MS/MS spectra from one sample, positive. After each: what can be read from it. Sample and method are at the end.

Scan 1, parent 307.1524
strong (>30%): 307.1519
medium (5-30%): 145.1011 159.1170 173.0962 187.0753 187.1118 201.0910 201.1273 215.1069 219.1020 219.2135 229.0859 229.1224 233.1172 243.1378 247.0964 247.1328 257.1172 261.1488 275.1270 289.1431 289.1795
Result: Losses from the precursor: H2O to 289.1431, CH4O to 275.1270, CH2O2 to 261.1488, C2H4O2 to 247.1328. Low-mass fragments fit 159.1170 C12H15+, 145.1011 C11H13+. RT 7.0 min.

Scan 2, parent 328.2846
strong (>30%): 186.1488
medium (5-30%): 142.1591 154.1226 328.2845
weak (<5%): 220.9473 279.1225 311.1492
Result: Tentative composition C19H38NO3+. (p = 0.88). RT 7.0 min.
Peaks: 142.1591 = C9H20N+; 154.1226 = C9H16NO+; 186.1488 = C10H20NO2+; 328.2845 = C19H38NO3+ precursor

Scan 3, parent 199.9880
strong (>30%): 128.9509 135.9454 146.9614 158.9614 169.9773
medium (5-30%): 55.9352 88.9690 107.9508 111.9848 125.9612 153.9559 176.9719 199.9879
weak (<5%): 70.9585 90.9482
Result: Likely inorganic or metal-containing ion. (p = 0.80). RT 7.1 min.

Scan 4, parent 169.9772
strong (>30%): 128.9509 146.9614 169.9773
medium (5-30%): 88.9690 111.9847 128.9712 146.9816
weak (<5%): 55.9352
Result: Likely inorganic or metal-containing ion. (p = 0.80). RT 7.1 min.

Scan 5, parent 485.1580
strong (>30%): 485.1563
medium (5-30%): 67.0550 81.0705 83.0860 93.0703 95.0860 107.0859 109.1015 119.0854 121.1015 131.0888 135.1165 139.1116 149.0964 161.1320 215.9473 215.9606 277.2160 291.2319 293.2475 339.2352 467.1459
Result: Low-mass fragments fit 149.0964 C10H13O+, 139.1116 C9H15O+, 121.1015 C9H13+, 119.0854 C9H11+, 109.1015 C8H13+, 107.0859 C8H11+, 95.0860 C7H11+, 93.0703 C7H9+, 83.0860 C6H11+, 81.0705 C6H9+. RT 7.2 min.

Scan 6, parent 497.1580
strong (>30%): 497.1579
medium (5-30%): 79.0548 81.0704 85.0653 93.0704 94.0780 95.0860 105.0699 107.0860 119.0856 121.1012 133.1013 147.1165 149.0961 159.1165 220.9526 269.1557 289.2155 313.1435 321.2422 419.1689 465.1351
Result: Low-mass fragments fit 149.0961 C10H13O+, 133.1013 C10H13+, 121.1012 C9H13+, 119.0856 C9H11+, 107.0860 C8H11+, 105.0699 C8H9+, 95.0860 C7H11+, 93.0704 C7H9+, 85.0653 C5H9O+, 81.0704 C6H9+, 79.0548 C6H7+. RT 7.3 min.

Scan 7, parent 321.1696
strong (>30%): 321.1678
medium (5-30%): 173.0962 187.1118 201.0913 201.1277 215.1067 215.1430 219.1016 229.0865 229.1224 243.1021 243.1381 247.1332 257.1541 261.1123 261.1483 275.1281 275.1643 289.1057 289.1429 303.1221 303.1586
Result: Losses from the precursor: CH2O2 to 275.1643, C2H6O to 275.1281, C2H4O2 to 261.1483, CH2O2 + H2O to 257.1541. RT 7.3 min.

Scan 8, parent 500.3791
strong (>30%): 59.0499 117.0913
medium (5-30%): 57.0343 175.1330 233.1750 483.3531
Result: [M+NH4]+ of C24H50O9, probably PPG (8), CC(O)COC(C)COC(C)COC(C)COC(C)COC(C)COC(C)COC(C)CO. Class: Organooxygen compounds. (p = 0.72). RT 7.3 min.
Chance of each structure for C24H50O9 [M+NH4]+: PPG (8), CC(O)COC(C)COC(C)COC(C)COC(C)COC(C)COC(C)COC(C)CO 0.72; CC(O)COC(C)COC(C)COC(C)COCC(C)OCC(C)OCC(C)OCC(C)O 0.06; other 0.22
Peaks: 57.0343 = C3H5O+; 59.0499 = C3H7O+; 117.0913 = C6H13O2+; 175.1330 = C9H19O3+; 233.1750 = C12H25O4+; 483.3531 = C24H51O9+ loss of NH3

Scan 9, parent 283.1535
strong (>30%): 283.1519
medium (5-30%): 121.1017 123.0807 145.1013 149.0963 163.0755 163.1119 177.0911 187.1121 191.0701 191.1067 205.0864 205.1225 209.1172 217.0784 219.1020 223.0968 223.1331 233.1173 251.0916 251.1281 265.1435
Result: Losses from the precursor: H2O to 265.1435, CH4O to 251.1281, C2H4O2 to 223.1331, C6H10O5 to 121.1017. Low-mass fragments fit 163.1119 C11H15O+, 149.0963 C10H13O+, 145.1013 C11H13+, 123.0807 C8H11O+, 121.1017 C9H13+. RT 7.4 min.

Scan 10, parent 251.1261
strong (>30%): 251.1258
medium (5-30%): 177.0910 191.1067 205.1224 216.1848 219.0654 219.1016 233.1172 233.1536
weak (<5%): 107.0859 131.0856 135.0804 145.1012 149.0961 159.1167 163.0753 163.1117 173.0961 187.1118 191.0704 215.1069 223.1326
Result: Ion formula C12H20NaO4+; adduct and structure open. Another ion of the same compound would help confirm this. (p = 0.96). RT 7.4 min.
Peaks: 107.0859 = C8H11+; 131.0856 = C10H11+; 135.0804 = C9H11O+; 145.1012 = C11H13+; 149.0961 = C10H13O+; 159.1167 = C12H15+ loss of H5NaO4; 163.0753 = C10H11O2+ loss of C2H9NaO2; 163.1117 = C11H15O+ loss of CH5NaO3; 173.0961 = C12H13O+ loss of H7NaO3; 177.0910 = C11H13O2+ loss of CH7NaO2; 191.1067 = C12H15O2+ loss of H5NaO2; 251.1258 = C12H20NaO4+ precursor

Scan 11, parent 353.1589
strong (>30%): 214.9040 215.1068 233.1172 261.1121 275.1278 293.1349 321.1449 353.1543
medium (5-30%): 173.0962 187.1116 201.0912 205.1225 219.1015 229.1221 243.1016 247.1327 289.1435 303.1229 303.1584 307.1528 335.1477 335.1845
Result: Losses from the precursor: CH2O2 + H2O to 289.1435, C6H12O6 to 173.0962. RT 7.4 min.

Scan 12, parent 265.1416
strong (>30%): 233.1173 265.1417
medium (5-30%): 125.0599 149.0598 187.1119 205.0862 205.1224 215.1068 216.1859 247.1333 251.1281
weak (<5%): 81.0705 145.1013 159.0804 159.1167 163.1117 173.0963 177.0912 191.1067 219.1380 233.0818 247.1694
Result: Losses from the precursor: CH4O to 233.1173. Low-mass fragments fit 163.1117 C11H15O+, 159.1167 C12H15+, 159.0804 C11H11O+, 145.1013 C11H13+, 125.0599 C7H9O2+, 81.0705 C6H9+. RT 7.5 min.

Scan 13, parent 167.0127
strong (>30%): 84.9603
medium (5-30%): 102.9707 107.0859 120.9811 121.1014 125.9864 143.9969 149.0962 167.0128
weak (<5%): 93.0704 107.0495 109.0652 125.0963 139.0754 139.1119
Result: Likely inorganic or metal-containing ion. (p = 0.80). RT 7.6 min.

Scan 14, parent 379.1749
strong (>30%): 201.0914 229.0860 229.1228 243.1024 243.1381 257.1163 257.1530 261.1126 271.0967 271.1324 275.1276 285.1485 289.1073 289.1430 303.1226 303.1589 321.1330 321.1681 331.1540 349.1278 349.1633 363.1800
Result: C20H27O7+; most likely C20H26O7 as [M+H]+. No structure assigned. (p = 0.86). RT 7.6 min.
Peaks: 201.0914 = C13H13O2+; 229.0860 = C14H13O3+; 229.1228 = C15H17O2+; 243.1024 = C15H15O3+; 243.1381 = C16H19O2+; 261.1126 = C15H17O4+; 275.1276 = C16H19O4+; 285.1485 = C18H21O3+ loss of C2H6O4; 289.1073 = C16H17O5+ loss of C4H10O2; 303.1226 = C17H19O5+ loss of C3H8O2; 303.1589 = C18H23O4+ loss of C2H4O3; 321.1330 = C17H21O6+ loss of C3H6O; 331.1540 = C19H23O5+ loss of CH4O2

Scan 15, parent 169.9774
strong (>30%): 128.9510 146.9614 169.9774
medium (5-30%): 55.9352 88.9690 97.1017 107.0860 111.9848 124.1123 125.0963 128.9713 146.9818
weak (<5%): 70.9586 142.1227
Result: Likely inorganic or metal-containing ion. (p = 0.80). RT 7.7 min.

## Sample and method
Source given for the study: environmental samples
Study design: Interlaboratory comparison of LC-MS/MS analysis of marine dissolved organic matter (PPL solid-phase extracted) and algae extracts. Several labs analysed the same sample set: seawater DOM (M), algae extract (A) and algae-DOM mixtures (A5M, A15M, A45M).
Method: laboratory 8
Material: algae extract 15% in marine DOM
Extract: PPL solid-phase extraction
Data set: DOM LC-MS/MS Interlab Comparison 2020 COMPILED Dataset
